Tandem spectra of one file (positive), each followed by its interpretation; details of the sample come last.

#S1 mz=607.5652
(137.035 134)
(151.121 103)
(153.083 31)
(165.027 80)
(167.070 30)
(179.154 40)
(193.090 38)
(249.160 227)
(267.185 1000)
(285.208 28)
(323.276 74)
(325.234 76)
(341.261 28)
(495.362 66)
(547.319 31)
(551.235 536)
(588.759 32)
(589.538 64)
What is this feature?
Composition C39H75O4+; not identified further. A better scan would help confirm this. RT 25.0 min.

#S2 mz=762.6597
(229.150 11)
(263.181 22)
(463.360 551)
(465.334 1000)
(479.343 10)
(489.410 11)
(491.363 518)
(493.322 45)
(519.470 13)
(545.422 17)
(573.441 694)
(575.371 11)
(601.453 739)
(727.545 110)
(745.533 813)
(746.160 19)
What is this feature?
Composition C47H88NO6+; not identified further. A better scan would help confirm this. Much of the strong signal is not assigned to this ion. RT 25.3 min.

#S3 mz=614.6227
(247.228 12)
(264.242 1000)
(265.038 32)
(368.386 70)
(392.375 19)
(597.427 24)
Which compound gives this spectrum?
Composition C42H80NO+; not identified further. A better scan would help confirm this. Much of the strong signal is not assigned to this ion. RT 25.3 min.

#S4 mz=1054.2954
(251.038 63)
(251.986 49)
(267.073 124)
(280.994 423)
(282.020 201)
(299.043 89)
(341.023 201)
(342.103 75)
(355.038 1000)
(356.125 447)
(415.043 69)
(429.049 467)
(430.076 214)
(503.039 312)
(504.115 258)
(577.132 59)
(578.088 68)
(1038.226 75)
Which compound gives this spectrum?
Likely siloxane background ion. A better scan would help confirm this. Confidence 0.93. RT 25.1 min.

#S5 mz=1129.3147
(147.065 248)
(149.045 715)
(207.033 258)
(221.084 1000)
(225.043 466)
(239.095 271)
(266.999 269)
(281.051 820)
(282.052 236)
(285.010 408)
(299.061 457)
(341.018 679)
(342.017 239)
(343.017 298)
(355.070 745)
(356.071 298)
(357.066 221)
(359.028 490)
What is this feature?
Low-mass fragments fit 147.065 C6H11O4+. No confident formula. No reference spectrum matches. RT 25.4 min.

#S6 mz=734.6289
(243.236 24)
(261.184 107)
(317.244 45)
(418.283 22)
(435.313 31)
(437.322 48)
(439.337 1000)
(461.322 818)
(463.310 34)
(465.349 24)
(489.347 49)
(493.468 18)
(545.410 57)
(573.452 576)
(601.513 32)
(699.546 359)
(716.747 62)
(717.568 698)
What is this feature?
Composition C45H84NO6+; not identified further. A better scan would help confirm this. Much of the strong signal is not assigned to this ion. RT 24.8 min.

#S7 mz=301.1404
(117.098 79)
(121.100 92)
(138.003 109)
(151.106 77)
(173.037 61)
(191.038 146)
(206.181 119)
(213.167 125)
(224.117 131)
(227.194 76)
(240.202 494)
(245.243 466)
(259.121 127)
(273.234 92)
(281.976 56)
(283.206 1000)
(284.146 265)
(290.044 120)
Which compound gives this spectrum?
Best ion formula, uncertain: C16H22NaO4+. A better scan would help confirm this. RT 24.8 min.

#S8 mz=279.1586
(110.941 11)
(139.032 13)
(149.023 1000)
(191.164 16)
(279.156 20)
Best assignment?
C16H23O4+; most likely C16H22O4 as [M+H]+. No structure assigned. Class: Benzene and substituted derivatives. Confidence 0.81. RT 25.5 min.
Structure candidates for C16H22O4 [M+H]+, most likely first: Dibutyl phthalate, CCCCOC(=O)c1ccccc1C(=O)OCCCC: 0.27; Octyl hydrogen phthalate, CCCCCCCCOC(=O)c1ccccc1C(=O)O: 0.07; Diisobutyl phthalate, CC(C)COC(=O)c1ccccc1C(=O)OCC(C)C: 0.06; not listed: 0.60
Assigned peaks: 149.023 C8H5O3+; 279.156 C16H23O4+ (precursor)

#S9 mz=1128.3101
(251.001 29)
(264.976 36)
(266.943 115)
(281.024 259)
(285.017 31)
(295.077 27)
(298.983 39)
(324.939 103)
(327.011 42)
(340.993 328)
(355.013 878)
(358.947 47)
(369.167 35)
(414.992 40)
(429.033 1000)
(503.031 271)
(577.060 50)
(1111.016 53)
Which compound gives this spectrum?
Likely siloxane background ion. A better scan would help confirm this. Confidence 0.92. RT 25.4 min.

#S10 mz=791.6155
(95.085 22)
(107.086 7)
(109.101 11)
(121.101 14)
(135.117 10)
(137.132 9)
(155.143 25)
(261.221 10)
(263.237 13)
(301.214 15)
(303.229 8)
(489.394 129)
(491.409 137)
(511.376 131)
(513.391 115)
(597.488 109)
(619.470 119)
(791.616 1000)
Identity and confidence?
Best ion formula, uncertain: C49H84NaO6+. RT 24.9 min.
Assigned peaks: 95.085 C7H11+; 107.086 C8H11+; 109.101 C8H13+; 121.101 C9H13+; 135.117 C10H15+; 137.132 C10H17+; 155.143 C10H19O+; 261.221 C18H29O+; 263.237 C18H31O+; 301.214 C18H30NaO2+; 303.229 C18H32NaO2+; 489.394 C31H53O4+; 491.409 C31H55O4+; 511.376 C31H52NaO4+; 513.391 C31H54NaO4+; 619.470 C39H64NaO4+; 791.616 C49H84NaO6+ (precursor)

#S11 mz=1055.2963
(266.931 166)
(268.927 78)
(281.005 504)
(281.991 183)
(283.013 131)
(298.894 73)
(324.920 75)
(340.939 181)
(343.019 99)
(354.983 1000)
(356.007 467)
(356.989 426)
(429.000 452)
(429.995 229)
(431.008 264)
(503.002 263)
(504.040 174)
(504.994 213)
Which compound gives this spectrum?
Likely siloxane background ion. A better scan would help confirm this. Confidence 0.93. RT 24.9 min.

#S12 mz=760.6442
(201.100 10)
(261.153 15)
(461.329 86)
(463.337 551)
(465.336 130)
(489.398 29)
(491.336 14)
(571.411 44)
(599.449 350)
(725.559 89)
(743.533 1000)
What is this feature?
Composition C47H86NO6+; not identified further. A better scan would help confirm this. Much of the strong signal is not assigned to this ion. RT 24.8 min.

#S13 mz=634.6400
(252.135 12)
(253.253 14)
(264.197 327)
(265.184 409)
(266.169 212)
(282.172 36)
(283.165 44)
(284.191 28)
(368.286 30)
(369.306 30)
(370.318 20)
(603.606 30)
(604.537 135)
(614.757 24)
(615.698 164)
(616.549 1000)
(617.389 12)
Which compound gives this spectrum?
Best ion formula, uncertain: C42H82NO2+. The selected precursor is its M+2 isotope peak. RT 25.3 min.

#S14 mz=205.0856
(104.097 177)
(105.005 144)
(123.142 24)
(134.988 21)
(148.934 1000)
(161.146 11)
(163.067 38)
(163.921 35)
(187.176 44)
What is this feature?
Best ion formula, uncertain: C12H13O3+. Much of the strong signal is not assigned to this ion. RT 25.1 min.

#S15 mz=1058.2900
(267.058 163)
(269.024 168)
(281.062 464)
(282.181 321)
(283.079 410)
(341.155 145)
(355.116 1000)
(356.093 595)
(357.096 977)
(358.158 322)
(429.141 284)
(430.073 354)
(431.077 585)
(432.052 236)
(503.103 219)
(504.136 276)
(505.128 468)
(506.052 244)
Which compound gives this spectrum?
Likely siloxane background ion. A better scan would help confirm this. Confidence 0.93. RT 25.0 min.

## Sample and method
Organism: Homo sapiens
Mass spectrometer: LTQ Velos ETD
This injection: clinical group: undiagnosed disease network participant (proband or relative); material: blood plasma; method: LC-MS/MS lipidomics positive mode
Study: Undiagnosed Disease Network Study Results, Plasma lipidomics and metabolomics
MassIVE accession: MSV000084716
